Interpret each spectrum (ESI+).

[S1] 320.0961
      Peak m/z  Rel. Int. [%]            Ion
       70.0657              3
       84.0809             11      C5H10N+
       86.0964              3
      129.1020              6    C6H13N2O+
      130.0499              4
      130.0859              4    C6H12NO2+
      173.1280              3
      174.0385            100   C5H5N5NaO+
      320.0966             15    precursor
Annotation: Tentatively 2-O-Methylguanosine, COC1C(O)C(CO)OC1n1cnc2c(=O)[nH]c(N)nc21 or a related isomer (C11H15N5O5, [M+Na]+). Estimated probability 0.61. Eluted at 0.5 min.
Structure candidates for C11H15N5O5 [M+Na]+, most likely first: 2-O-Methylguanosine, COC1C(O)C(CO)OC1n1cnc2c(=O)[nH]c(N)nc21, p=0.22; CC1(O)C(O)C(CO)OC1n1cnc2c(=O)[nH]c(N)nc21, p=0.09; 3'-O-Methylguanosine, COC1C(CO)OC(n2cnc3c(=O)nc(N)[nH]c32)C1O, p=0.07; none of these, p=0.62

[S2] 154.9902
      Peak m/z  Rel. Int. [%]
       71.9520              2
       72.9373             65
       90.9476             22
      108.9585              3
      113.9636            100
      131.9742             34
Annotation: Likely inorganic or metal-containing ion. Estimated probability 0.80. Eluted at 0.6 min.

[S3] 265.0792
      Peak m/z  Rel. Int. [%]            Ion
       86.0963              6      C5H12N+
      117.0545              3
      120.0806              3
      139.0363              9    C5H8NaO3+
      149.0320            100  C5H6N2NaO2+
      150.0772             30
      167.0423              2
      176.0158              5
      200.1275              7
      228.1226              2
      246.1330              3
      265.0790             98    precursor
Annotation: Likely Thymidine, Cc1cn(C2CC(O)C(CO)O2)c(=O)[nH]c1=O (C10H14N2O5, [M+Na]+). Class: Pyrimidine nucleosides. Estimated probability 0.80. Eluted at 0.5 min.
Structure candidates for C10H14N2O5 [M+Na]+, most likely first: Thymidine, Cc1cn(C2CC(O)C(CO)O2)c(=O)[nH]c1=O, p=0.80; none of these, p=0.20

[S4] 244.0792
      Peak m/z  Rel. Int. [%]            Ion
       60.0447              1      C2H6NO+
       70.0655             10       C4H8N+
       84.0444              1      C4H6NO+
       84.0809              7      C5H10N+
       86.0965              4      C5H12N+
       88.0396              1     C3H6NO2+
       92.0929              1
      100.0756              3     C5H10NO+
      101.0596              1      C5H9O2+
      102.0546              1     C4H8NO2+
      112.0759              1     C6H10NO+
      124.0369              1   C4H7NNaO2+
      127.0604              1
      129.1020              3
      130.0865              1    C6H12NO2+
      143.0308              1    C4H8NaO4+
      147.1124              1
      185.0433              3 C8H9O5+ (H6NNaO lost)
      208.0963              1
      226.0685             13 C8H13NNaO5+ (H2O lost)
      244.0790            100    precursor
Annotation: Tentative composition C8H15NNaO6+. Estimated probability 0.66. Eluted at 0.5 min.

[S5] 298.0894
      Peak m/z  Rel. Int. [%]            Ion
       70.0654              8       C4H8N+
       84.0809              9      C5H10N+
      120.0808              6      C8H10N+
      132.0805             18      C9H10N+
      136.0614             19
      152.0561              7    C4H10NO5+
      208.0583             10 C8H11NNaO4+ (C3H6O3 lost)
      226.0679             39 C8H13NNaO5+ (C3H4O2 lost)
      234.1122             30
      262.1080             17
      280.1180             20
      298.0893            100    precursor
Annotation: Tentative composition C11H17NNaO7+. Estimated probability 0.65. Eluted at 0.5 min.
Structure candidates for C11H17NO7 [M+Na]+, most likely first: CC(O)=NC1C2OCC(O2)C(O)C1OC(C)C(=O)O, p=0.30; none of these, p=0.70

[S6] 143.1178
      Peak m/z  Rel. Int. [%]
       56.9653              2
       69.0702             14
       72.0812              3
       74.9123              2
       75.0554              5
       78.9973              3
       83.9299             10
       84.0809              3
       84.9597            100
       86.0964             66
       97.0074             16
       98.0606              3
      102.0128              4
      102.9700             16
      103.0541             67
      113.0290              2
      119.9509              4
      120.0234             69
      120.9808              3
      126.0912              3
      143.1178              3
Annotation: Likely formula C7H14N2O ([M+H]+, ion C7H15N2O+). Much of the strong signal is not assigned to this ion. Eluted at 0.6 min.

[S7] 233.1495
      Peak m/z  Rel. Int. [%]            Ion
       56.0499              4       C3H6N+
       72.0810              4      C4H10N+
       74.0602            100      C3H8NO+
       86.0963             31      C5H12N+
       91.0935              2
      101.0707              5     C4H9N2O+
      132.0807             10      C9H10N+
      132.1019             29    C6H14NO2+
      186.1116              3
      187.1438             20 C9H19N2O2+ (CH2O2 lost)
      204.9343              3
      215.1398              3
      233.1485              5    precursor
Annotation: Likely formula C10H20N2O4 ([M+H]+, ion C10H21N2O4+). Class: Carboxylic acids and derivatives. Estimated probability 0.98. Eluted at 0.6 min.
Structure candidates for C10H20N2O4 [M+H]+, most likely first: Threonylleucine, CC(C)CC(NC(=O)C(N)C(C)O)C(=O)O, p=0.30; Thr-Ile, CCC(C)C(NC(=O)C(N)C(C)O)C(=O)O, p=0.10; none of these, p=0.60

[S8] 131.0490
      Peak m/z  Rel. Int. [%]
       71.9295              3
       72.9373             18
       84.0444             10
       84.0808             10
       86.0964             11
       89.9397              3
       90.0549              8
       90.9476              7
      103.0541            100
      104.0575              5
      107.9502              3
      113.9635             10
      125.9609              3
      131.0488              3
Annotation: Mass differences fit CO to 103.0541. By mass alone: 103.0541 C8H7+, 84.0808 C5H10N+. Eluted at 0.5 min.

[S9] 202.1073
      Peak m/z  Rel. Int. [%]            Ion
       57.0703              4        C4H9+
       60.0446              7      C2H6NO+
       69.0702              8        C5H9+
       70.0289              8      C3H4NO+
       72.0444             12      C3H6NO+
       72.0809              7      C4H10N+
       73.0287             16      C3H5O2+
       86.0965             35      C5H12N+
       95.0492              9       C6H7O+
       96.0804              4      C6H10N+
       98.0234             28     C4H4NO2+
      100.0393             15     C4H6NO2+
      113.0597              4 C6H9O2+ (C3H7NO2 lost)
      116.0341             31 C4H6NO3+ (*C(=O)NCCC(=O)O)
      124.0756             32 C7H10NO+ (C2H6O3 lost)
      142.0861             41 C7H12NO2+ (C2H4O2 lost)
      156.1018              7 C8H14NO2+ (CH2O2 lost)
      156.1382             68
      160.0965             11 C7H14NO3+ (C2H2O lost)
      173.1286             10
      184.0968             37 C9H14NO3+ (H2O lost)
      202.1071            100    precursor
Annotation: Likely pantothenic acid, CC(C)(CO)C(O)C(=O)NCCC(=O)O (C9H17NO5, [M+H-H2O]+). Class: Organooxygen compounds. Estimated probability 0.89. Eluted at 0.6 min.
Structure candidates for C9H17NO5 [M+H-H2O]+, most likely first: pantothenic acid, CC(C)(CO)C(O)C(=O)NCCC(=O)O, p=0.89; none of these, p=0.11

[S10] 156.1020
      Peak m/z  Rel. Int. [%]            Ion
       69.0338              2 C4H5O+ (C4H9NO lost)
       70.0653              3 C4H8N+ (C4H6O2 lost)
       72.9372              7
       73.9379              2
       74.0966              2 C4H12N+ (C4H2O2 lost)
       74.9377              3
       84.0808             10 C5H10N+ (C3H4O2 lost)
       86.0601              3 C4H8NO+ (C4H6O lost)
       86.0964              6 C5H12N+ (C3H2O2 lost)
       90.9475              3
       97.0283             18 C5H5O2+ (C3H9N lost)
      100.0756             10 C5H10NO+ (C3H4O lost)
      110.0712             10
      112.0756             20 C6H10NO+ (C2H4O lost)
      113.9634              4
      114.0550              6 C5H8NO2+ (C3H6 lost)
      114.9660              4
      115.9639              6
      129.0658              4
      131.9740              2
      132.9771              1
      156.1018            100    precursor
Annotation: Tentative composition C8H14NO2+. Estimated probability 0.70. Eluted at 0.5 min.

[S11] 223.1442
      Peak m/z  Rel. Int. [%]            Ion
       55.0547             40        C4H7+
       59.0494              5       C3H7O+
       83.0492             16       C5H7O+
      101.0596             74      C5H9O2+
      123.0915            100     C7H11N2+
      124.0950              4
      223.1439             89    precursor
Annotation: Tentative composition C12H19N2O2+. Estimated probability 0.84. Eluted at 0.5 min.

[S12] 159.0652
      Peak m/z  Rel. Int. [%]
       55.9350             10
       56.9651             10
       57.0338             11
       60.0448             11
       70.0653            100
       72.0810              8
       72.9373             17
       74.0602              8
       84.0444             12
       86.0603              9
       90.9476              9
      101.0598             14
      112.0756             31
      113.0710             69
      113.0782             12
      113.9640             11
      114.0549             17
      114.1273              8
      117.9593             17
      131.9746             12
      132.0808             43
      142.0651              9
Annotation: By mass alone: 114.0549 C5H8NO2+, 113.0710 C5H9N2O+, 101.0598 C5H9O2+, 86.0603 C4H8NO+, 84.0444 C4H6NO+, 57.0338 C3H5O+. Eluted at 0.6 min.

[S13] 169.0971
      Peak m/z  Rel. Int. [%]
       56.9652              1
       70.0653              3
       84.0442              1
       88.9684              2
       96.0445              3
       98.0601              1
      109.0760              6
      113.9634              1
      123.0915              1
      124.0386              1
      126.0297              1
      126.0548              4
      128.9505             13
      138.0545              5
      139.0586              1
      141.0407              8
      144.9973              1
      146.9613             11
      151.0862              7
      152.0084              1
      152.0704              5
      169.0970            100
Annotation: Tentative composition C8H13N2O2+. Eluted at 0.4 min.

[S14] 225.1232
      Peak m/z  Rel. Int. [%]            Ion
       70.0652              3       C4H8N+
       82.0652              3       C5H8N+
       84.0809             13      C5H10N+
       88.0758             14     C4H10NO+
       94.0313              3
       99.9406              3
      101.0601              4      C5H9O2+
      109.0758              4      C6H9N2+
      110.0716              7
      123.0923              6     C7H11N2+
      126.0551              6 C6H8NO2+ (C5H9NO lost)
      128.0700              4 C6H10NO2+ (C5H7NO lost)
      150.0544              3 C8H8NO2+ (C3H9NO lost)
      153.1024              3 C8H13N2O+ (C3H4O2 lost)
      165.0542              6 C9H9O3+ (C2H8N2 lost)
      165.1020              5 C9H13N2O+ (C2H4O2 lost)
      179.1184              7 C10H15N2O+ (CH2O2 lost)
      181.1334              5 C10H17N2O+ (CO2 lost)
      225.1223            100    precursor
Annotation: Composition C11H17N2O3+; not identified further. This scan alone may not settle the call. Estimated probability 0.95. Eluted at 0.4 min.

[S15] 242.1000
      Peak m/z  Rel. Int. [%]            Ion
       77.9384              1
       83.0605             21
       84.0444              3      C4H6NO+
       84.0805              1      C5H10N+
       86.0965             12      C5H12N+
      112.0369             11   C3H7NNaO2+
      129.0655              1
      129.1018              1
      140.1743              1
      153.0519             10 C6H10NaO3+ (C3H7NO2 lost)
      196.1444              5
      197.1279              2
      201.0164              1
      216.0566              1
      224.0882              9 C9H15NNaO4+ (H2O lost)
      225.0928              1
      242.0995            100    precursor
Annotation: Likely pantothenic acid, CC(C)(CO)C(O)C(=O)NCCC(=O)O (C9H17NO5, [M+Na]+). Class: Organooxygen compounds. Estimated probability 0.88. Eluted at 0.5 min.
Structure candidates for C9H17NO5 [M+Na]+, most likely first: pantothenic acid, CC(C)(CO)C(O)C(=O)NCCC(=O)O, p=0.88; none of these, p=0.12

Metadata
Source: Rattus norvegicus
MS platform: Q Exactive
Preparation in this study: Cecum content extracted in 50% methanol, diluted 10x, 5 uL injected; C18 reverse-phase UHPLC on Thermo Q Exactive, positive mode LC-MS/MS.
Sample: method: C18 reverse phase, positive mode, Q Exactive; extract: 50% MeOH; setting: site NY; material: cecum
Dataset: CMI - SEED - Cecum Metabolomics
Keywords: rat, cecum, SEED, CMI
Accession: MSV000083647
